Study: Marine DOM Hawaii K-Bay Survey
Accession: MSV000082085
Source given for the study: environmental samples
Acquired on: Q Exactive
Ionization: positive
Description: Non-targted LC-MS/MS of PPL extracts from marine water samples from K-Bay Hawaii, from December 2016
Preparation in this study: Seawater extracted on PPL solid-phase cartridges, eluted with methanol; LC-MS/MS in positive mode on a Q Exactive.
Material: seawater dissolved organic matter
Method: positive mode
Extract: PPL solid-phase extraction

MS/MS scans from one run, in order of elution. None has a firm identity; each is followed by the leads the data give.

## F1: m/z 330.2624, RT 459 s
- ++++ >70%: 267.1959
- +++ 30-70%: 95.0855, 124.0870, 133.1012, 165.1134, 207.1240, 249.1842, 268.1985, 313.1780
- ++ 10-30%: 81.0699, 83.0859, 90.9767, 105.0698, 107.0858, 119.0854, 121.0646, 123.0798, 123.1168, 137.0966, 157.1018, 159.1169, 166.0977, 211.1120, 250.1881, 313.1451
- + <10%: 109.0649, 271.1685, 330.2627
Tentative composition C18H36NO4+. A better scan would help confirm this.

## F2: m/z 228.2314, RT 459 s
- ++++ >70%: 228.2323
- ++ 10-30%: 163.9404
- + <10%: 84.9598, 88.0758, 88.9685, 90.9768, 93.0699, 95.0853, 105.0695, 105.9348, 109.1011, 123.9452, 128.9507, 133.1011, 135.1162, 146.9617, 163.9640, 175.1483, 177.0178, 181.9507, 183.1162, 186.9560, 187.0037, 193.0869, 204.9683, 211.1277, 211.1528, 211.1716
Tentative composition C14H30NO+. A better scan would help confirm this.

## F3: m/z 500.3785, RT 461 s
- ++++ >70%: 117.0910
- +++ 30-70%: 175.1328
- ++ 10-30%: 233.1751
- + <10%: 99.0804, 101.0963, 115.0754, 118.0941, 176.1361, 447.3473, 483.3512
[M+NH4]+ of C24H50O9, probably PPG (8), CC(O)COC(C)COC(C)COC(C)COC(C)COC(C)COC(C)COC(C)CO. Class: Organooxygen compounds.
Possible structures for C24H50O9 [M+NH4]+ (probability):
- PPG (8), CC(O)COC(C)COC(C)COC(C)COC(C)COC(C)COC(C)COC(C)CO 76%
- OCCCOCCCOCCCOCCCOCCCOCCCOCCCOCCCO 5%
- CC(O)COC(C)COC(C)COC(C)COCC(C)OCC(C)OCC(C)OCC(C)O 4%
- none of these 15%

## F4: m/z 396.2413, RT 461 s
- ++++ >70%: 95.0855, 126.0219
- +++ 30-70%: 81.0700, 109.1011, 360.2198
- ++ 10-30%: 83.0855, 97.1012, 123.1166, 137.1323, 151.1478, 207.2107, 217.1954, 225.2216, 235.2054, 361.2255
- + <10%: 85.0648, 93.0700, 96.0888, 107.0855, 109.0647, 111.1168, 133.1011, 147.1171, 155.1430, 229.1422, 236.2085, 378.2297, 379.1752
Mass differences fit 2 H2O to 360.2198. C18H38NO6S+; most likely C18H37NO6S as [M+H]+. No structure assigned.
Possible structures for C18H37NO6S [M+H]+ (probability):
- O=C(CCCCCCCCC(O)CCCCCCO)NCCS(=O)(=O)O (in silico) 13%
- CCCCCCCCCC(O)(CO)CCC(C)C(=O)NCCS(=O)(=O)O (in silico) 3%
- none of these 84%

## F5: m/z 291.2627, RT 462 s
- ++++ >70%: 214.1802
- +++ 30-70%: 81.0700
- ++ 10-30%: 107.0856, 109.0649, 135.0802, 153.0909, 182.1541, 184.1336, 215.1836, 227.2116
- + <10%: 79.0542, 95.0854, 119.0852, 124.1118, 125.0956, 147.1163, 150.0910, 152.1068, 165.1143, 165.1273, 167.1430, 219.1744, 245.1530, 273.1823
Low-mass fragments fit 81.0700 C6H9+, 79.0542 C6H7+.

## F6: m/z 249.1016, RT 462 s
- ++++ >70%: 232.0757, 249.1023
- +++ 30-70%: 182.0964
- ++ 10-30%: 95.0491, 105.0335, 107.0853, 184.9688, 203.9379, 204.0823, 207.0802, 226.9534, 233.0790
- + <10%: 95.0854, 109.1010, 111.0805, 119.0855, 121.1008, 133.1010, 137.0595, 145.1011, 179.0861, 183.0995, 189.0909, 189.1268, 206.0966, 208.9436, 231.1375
Mass differences fit NH3 to 232.0757. [M+H]+ of C16H12N2O; a weak lead is 2-cyano-3,3-diphenylprop-2-enamide, N#CC(C(N)=O)=C(c1ccccc1)c1ccccc1 or something close to it.
Possible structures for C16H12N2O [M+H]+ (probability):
- 2-cyano-3,3-diphenylprop-2-enamide, N#CC(C(N)=O)=C(c1ccccc1)c1ccccc1 35%
- none of these 65%

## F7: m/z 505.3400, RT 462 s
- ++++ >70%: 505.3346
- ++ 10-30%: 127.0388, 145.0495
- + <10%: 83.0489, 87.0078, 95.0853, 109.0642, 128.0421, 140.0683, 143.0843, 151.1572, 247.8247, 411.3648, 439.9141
Low-mass fragments fit 95.0853 C7H11+, 87.0078 C3H3O3+.

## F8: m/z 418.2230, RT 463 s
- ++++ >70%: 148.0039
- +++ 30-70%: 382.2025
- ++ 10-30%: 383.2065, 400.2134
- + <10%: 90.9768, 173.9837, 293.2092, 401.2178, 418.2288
Mass differences fit H2O to 400.2134, 2 H2O to 382.2025. C18H37NNaO6S+; most likely C18H37NO6S as [M+Na]+. No structure assigned.
Possible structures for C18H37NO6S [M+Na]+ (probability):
- O=C(CCCCCCCCC(O)CCCCCCO)NCCS(=O)(=O)O (in silico) 6%
- O=C(CCCCCCCC(O)CCCCCCCO)NCCS(=O)(=O)O (in silico) 5%
- none of these 89%

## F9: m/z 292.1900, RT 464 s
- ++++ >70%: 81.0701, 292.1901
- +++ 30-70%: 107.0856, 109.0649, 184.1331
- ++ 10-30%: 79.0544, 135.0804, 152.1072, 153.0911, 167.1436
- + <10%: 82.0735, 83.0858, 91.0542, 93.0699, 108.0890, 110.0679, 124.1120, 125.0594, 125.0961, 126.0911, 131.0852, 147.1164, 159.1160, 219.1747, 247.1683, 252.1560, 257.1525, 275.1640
Tentative composition C17H26NO3+.

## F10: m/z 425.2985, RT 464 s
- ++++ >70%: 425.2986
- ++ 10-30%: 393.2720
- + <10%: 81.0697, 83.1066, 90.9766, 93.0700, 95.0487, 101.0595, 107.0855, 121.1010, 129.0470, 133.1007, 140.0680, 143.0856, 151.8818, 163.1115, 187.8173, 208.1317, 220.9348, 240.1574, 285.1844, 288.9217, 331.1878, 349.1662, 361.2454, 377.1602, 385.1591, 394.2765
Mass differences fit CH4O to 393.2720. Tentative composition C21H42N2NaO5+.

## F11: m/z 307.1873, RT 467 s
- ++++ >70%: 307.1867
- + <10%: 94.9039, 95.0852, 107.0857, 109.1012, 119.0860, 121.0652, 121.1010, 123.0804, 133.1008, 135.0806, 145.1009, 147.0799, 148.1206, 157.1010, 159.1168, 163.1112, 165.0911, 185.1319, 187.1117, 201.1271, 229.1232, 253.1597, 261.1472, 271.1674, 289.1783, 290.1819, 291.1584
Mass differences fit H2O to 289.1783, 2 H2O to 271.1674, C2H6O to 261.1472. Tentative composition C16H28NaO4+.

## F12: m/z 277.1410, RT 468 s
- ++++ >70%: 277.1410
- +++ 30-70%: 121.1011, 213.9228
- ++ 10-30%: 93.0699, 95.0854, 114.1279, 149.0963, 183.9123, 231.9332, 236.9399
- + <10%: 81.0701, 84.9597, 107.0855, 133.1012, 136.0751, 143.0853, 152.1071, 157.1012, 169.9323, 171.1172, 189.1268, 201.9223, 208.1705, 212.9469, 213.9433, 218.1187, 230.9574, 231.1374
Tentative composition C14H22NaO4+. This spectrum alone may not be enough to confirm it.

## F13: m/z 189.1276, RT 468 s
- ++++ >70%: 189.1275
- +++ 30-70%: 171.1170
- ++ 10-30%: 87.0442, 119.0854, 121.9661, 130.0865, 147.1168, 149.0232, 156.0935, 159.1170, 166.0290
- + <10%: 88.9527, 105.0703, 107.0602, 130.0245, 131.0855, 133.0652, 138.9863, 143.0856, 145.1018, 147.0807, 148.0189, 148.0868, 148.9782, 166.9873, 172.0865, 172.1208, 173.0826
Mass differences fit H2O to 171.1170, CH2O to 159.1170, C2H2O to 147.1168, C3H6 to 147.0807. C13H17O+; most likely C13H16O as [M+H]+. No structure assigned.
Possible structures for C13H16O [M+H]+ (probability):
- 2-methyl-3-prop-2-enyl-1,6,7,7a-tetrahydroinden-5-one, C=CCC1=C(C)CC2CCC(=O)C=C12 10%
- 4-(2,3,4-trimethylphenyl)but-3-en-2-one, CC(=O)C=Cc1ccc(C)c(C)c1C 8%
- 4-(2,3,5-trimethylphenyl)but-3-en-2-one, CC(=O)C=Cc1cc(C)cc(C)c1C 5%
- none of these 77%

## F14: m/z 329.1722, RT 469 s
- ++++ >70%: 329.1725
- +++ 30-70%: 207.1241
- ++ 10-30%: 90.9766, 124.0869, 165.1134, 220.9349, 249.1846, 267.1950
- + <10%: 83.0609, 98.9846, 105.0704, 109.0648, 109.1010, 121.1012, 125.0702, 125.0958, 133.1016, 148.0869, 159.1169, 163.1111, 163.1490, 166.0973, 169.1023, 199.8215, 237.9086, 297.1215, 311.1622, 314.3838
Mass differences fit H2O to 311.1622. Low-mass fragments fit 159.1169 C12H15+, 133.1016 C10H13+, 121.1012 C9H13+, 109.1010 C8H13+, 105.0704 C8H9+.

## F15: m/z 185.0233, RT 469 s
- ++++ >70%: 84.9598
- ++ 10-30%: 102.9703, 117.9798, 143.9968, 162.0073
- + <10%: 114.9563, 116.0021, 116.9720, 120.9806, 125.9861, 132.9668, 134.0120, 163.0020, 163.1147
Probably not a sample metabolite as such: calcium adduct ion, CaC5H9N2O3+.

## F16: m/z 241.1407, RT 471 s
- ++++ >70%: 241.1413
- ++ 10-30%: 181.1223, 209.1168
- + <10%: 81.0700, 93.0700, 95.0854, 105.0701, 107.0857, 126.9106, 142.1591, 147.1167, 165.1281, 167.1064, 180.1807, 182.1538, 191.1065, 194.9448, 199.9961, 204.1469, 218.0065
No confident match or formula.

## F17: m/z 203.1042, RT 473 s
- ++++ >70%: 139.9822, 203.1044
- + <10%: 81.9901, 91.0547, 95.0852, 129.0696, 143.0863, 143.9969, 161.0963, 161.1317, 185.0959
Ion formula C11H16NaO2+; adduct and structure open. Another ion of the same compound would help confirm this. Some main peaks are unassigned, so the spectrum may be mixed.

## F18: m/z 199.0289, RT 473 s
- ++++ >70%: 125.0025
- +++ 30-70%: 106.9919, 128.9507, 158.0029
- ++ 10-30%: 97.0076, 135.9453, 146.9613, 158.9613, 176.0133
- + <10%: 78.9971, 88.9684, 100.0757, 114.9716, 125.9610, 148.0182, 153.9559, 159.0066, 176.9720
Probably not a sample metabolite as such: iron adduct ion, FeC7H13NO2+. A better scan would help confirm this.

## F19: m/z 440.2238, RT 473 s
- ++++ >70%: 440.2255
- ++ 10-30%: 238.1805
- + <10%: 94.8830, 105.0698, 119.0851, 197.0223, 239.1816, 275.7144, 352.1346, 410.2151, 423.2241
Mass differences fit CH2O to 410.2151. Low-mass fragments fit 119.0851 C9H11+, 105.0698 C8H9+. Candidate ion formulas, none certain: C26H34NO3S+ (84% of fragment height).
